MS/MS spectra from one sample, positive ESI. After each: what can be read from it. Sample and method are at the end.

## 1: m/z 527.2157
- 527.215 ... 3 (precursor)
- 496.193 ... 3
- 440.133 ... 1
- 401.209 ... 88 (C20H34O6P+)
- 371.199 ... 1
- 345.146 ... 3
- 315.135 ... 2
- 313.156 ... 1
- 301.156 ... 3
- 297.126 ... 2
- 245.094 ... 52 (C11H18O4P+)
- 241.062 ... 23 (C11H14O4P+)
- 227.068 ... 100 (C7H16O6P+)
- 197.057 ... 17 (C6H14O5P+)
- 189.031 ... 21 (C7H10O4P+)
- 179.047 ... 11 (C6H12O4P+)
- 127.015 ... 68 (C2H8O4P+)
- 101.059 ... 5 (C5H9O2+)
Which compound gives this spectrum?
Likely formula C22H40O10P2 ([M+H]+, ion C22H41O10P2+). (p = 0.81). RT = 4.6 min.
Candidates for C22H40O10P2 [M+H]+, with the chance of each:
- COP(=O)(OC)OCC(CO)(CO)COP(=O)(OC)Oc1ccc(C(C)(C)C)cc1C(C)(C)C (in silico) 0.14
- something else 0.86

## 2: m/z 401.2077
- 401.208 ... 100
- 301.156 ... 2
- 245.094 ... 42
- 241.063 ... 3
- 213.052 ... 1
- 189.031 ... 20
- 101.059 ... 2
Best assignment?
Formula candidates: C20H34O6P+, score 0.54. If C20H34O6P+: fragment formulas: 301.156 C15H26O4P+, 245.094 C11H18O4P+, 241.063 C11H14O4P+, 189.031 C7H10O4P+, 101.059 C5H9O2+. RT = 4.5 min

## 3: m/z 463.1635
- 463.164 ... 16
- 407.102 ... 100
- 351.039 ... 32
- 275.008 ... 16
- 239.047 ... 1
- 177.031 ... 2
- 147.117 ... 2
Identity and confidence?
Formula candidates: C20H33O8P2+, score 0.46; C25H29NaO5P+, score 0.09. Mass differences fit C4H8 to 407.102. RT = 4.3 min

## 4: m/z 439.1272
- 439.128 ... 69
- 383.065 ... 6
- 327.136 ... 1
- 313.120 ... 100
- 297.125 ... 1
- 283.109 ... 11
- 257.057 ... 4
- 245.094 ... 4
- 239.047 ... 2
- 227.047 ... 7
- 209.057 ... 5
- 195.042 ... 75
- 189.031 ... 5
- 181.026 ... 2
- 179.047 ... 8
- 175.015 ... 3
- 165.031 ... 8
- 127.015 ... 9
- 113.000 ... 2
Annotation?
Formula candidates: C17H29O9P2+, score 0.57; C22H25NaO6P+, score 0.34. If right, neutral C17H28O9P2, [M+H]+. If C17H29O9P2+: main product ions: 383.065 C13H21O9P2+, 313.120 C15H22O5P+, 283.109 C14H20O4P+, 245.094 C11H18O4P+, 227.047 C10H12O4P+, 209.057 C7H14O5P+, 195.042 C6H12O5P+, 189.031 C7H10O4P+, 179.047 C6H12O4P+, 165.031 C5H10O4P+, 127.015 C2H8O4P+. RT = 4.4 min

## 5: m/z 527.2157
- 527.217 ... 3 (precursor)
- 401.209 ... 94 (C20H34O6P+)
- 371.197 ... 1
- 345.146 ... 2
- 315.135 ... 1
- 313.156 ... 1
- 301.156 ... 4
- 297.125 ... 2
- 245.094 ... 54 (C11H18O4P+)
- 241.062 ... 25 (C11H14O4P+)
- 227.068 ... 100 (C7H16O6P+)
- 197.057 ... 19 (C6H14O5P+)
- 189.031 ... 22 (C7H10O4P+)
- 179.047 ... 11 (C6H12O4P+)
- 127.015 ... 66 (C2H8O4P+)
- 101.059 ... 4 (C5H9O2+)
What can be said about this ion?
Likely formula C22H40O10P2 ([M+H]+, ion C22H41O10P2+). (p = 0.81). RT = 4.3 min.
Candidates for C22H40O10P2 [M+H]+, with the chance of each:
- COP(=O)(OC)OCC(CO)(CO)COP(=O)(OC)Oc1ccc(C(C)(C)C)cc1C(C)(C)C (in silico) 0.14
- something else 0.86

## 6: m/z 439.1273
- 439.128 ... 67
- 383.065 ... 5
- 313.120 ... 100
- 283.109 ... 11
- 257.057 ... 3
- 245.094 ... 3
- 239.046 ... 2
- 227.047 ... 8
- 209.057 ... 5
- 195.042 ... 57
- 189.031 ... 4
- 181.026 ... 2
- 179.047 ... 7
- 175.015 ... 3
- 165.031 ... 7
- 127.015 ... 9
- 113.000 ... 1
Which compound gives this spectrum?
Formula candidates: C17H29O9P2+, score 0.58; C22H25NaO6P+, score 0.33. If right, neutral C17H28O9P2, [M+H]+. If C17H29O9P2+: fragments: 383.065 C13H21O9P2+, 313.120 C15H22O5P+, 283.109 C14H20O4P+, 227.047 C10H12O4P+, 209.057 C7H14O5P+, 195.042 C6H12O5P+, 179.047 C6H12O4P+, 165.031 C5H10O4P+, 127.015 C2H8O4P+. RT = 4.2 min

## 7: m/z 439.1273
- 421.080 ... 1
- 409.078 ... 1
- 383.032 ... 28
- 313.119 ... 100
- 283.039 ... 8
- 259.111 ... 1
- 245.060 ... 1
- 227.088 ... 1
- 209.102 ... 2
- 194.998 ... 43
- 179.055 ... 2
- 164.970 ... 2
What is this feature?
Formula candidates: C18H23N4O7S+, score 0.49. RT = 4.2 min

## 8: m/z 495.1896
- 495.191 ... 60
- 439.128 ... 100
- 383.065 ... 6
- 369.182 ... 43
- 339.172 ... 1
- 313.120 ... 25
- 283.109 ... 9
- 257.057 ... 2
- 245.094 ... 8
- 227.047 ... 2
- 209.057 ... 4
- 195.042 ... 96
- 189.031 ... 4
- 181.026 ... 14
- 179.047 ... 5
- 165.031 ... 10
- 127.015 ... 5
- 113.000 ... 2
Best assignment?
Formula candidates: C21H37O9P2+, score 0.88. If right, neutral C21H36O9P2, [M+H]+. If C21H37O9P2+: main product ions: 439.128 C17H29O9P2+, 383.065 C13H21O9P2+, 369.182 C19H30O5P+, 313.120 C15H22O5P+, 283.109 C14H20O4P+, 245.094 C11H18O4P+, 195.042 C6H12O5P+, 181.026 C5H10O5P+, 179.047 C6H12O4P+, 165.031 C5H10O4P+, 127.015 C2H8O4P+. Mass differences fit C4H8 to 439.128. RT = 4.3 min

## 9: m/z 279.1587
- 279.156 ... 4 (precursor)
- 247.057 ... 1
- 167.860 ... 1
- 149.023 ... 100 (C8H5O3+)
- 123.116 ... 2
Which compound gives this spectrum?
[M+H]+ of C16H22O4; a weak lead is Dibutyl phthalate, CCCCOC(=O)c1ccccc1C(=O)OCCCC or something close to it. Class: Benzene and substituted derivatives. (p = 0.52). RT = 4.1 min.
Candidates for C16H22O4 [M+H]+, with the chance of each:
- Dibutyl phthalate, CCCCOC(=O)c1ccccc1C(=O)OCCCC 0.34
- Diisobutyl phthalate, CC(C)COC(=O)c1ccccc1C(=O)OCC(C)C 0.05
- Octyl hydrogen phthalate, CCCCCCCCOC(=O)c1ccccc1C(=O)O 0.05
- something else 0.56

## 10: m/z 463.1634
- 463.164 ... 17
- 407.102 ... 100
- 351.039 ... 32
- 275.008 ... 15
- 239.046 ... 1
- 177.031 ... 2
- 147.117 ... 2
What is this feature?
Formula candidates: C20H33O8P2+, score 0.45; C25H29NaO5P+, score 0.09. Mass differences fit C4H8 to 407.102. RT = 4.4 min

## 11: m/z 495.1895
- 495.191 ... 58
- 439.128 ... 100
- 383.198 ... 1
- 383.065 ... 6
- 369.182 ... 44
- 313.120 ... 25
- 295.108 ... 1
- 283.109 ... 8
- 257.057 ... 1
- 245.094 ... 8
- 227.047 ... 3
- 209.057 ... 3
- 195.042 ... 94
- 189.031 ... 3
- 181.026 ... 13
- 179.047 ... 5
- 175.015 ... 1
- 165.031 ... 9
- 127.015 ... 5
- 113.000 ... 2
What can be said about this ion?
Formula candidates: C21H37O9P2+, score 0.87. If right, neutral C21H36O9P2, [M+H]+. If C21H37O9P2+: fragments: 439.128 C17H29O9P2+, 383.065 C13H21O9P2+, 369.182 C19H30O5P+, 313.120 C15H22O5P+, 283.109 C14H20O4P+, 245.094 C11H18O4P+, 195.042 C6H12O5P+, 181.026 C5H10O5P+, 179.047 C6H12O4P+, 165.031 C5H10O4P+, 127.015 C2H8O4P+. Mass differences fit C4H8 to 439.128. RT = 4.4 min

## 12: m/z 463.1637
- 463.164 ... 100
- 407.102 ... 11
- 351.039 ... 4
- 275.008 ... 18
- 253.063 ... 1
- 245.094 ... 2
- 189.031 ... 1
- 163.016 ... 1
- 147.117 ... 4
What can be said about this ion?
Mass differences fit C4H8 to 407.102. Fragments with one fitting formula: 147.117 C11H15+. RT = 4.6 min

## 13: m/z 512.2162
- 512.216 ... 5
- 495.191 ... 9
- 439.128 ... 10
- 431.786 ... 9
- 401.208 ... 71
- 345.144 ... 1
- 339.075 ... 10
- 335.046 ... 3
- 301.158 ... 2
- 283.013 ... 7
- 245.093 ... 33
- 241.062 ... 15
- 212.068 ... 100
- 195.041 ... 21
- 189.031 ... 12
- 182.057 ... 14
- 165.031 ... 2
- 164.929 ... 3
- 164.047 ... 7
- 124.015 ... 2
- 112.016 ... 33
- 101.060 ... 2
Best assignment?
Formula candidates: C21H40NO9P2+, score 0.67. If C21H40NO9P2+: fragments: 495.191 C21H37O9P2+, 439.128 C17H29O9P2+, 401.208 C20H34O6P+, 339.075 C12H21O7P2+, 283.013 C8H13O7P2+, 245.093 C11H18O4P+, 241.062 C11H14O4P+, 212.068 C6H15NO5P+, 195.041 C6H12O5P+, 189.031 C7H10O4P+, 182.057 C5H13NO4P+, 164.047 C5H11NO3P+, 112.016 CH7NO3P+. RT = 4.2 min

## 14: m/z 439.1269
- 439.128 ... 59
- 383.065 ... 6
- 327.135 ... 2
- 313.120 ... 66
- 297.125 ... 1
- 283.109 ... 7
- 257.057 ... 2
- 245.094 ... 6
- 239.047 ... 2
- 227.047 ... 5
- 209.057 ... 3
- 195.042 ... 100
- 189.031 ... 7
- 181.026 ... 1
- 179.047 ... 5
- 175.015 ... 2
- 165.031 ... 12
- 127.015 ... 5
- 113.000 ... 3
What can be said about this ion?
Formula candidates: C17H29O9P2+, score 0.49; C22H25NaO6P+, score 0.29. RT = 4.5 min

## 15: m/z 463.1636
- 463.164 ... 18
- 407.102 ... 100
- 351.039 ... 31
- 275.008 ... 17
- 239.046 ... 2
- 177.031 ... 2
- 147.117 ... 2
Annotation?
Formula candidates: C20H33O8P2+, score 0.49; C25H29NaO5P+, score 0.08. Mass differences fit C4H8 to 407.102. RT = 4.1 min

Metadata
Species: Homo sapiens
Acquired on: LTQ Velos ETD
Sample metadata: material: cerebrospinal fluid; clinical group: undiagnosed disease patient or family member; method: lipidomics LC-MS/MS positive mode
Project: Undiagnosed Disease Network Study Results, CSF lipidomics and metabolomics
